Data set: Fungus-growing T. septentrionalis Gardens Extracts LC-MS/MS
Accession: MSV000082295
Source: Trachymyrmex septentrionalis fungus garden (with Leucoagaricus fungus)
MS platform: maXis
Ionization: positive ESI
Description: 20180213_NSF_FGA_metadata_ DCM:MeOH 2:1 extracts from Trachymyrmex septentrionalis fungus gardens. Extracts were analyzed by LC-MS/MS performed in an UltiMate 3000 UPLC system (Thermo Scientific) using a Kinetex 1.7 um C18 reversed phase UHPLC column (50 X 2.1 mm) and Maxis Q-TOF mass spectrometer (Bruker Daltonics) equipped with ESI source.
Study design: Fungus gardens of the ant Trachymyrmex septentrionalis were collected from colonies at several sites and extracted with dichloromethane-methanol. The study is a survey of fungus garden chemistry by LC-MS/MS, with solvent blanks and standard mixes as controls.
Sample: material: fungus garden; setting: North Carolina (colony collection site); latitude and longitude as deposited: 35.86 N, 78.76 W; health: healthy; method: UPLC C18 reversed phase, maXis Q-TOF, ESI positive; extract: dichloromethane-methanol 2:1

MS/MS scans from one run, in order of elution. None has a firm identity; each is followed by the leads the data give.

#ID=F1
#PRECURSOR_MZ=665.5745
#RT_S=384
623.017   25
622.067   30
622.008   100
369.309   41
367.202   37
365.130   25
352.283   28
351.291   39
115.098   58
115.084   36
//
Unassigned.

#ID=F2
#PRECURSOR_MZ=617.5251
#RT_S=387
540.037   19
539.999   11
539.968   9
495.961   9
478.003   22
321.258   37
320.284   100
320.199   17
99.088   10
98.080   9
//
Composition C36H70N2NaO4+; not identified further. A better scan would help confirm this. Estimated probability 0.94.
Peaks:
- 320.284: C20H36N2O+•

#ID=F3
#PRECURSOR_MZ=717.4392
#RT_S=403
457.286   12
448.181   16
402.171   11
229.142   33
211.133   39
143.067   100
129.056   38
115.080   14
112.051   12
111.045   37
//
Fragments with one fitting formula: 111.045 C6H7O2+.
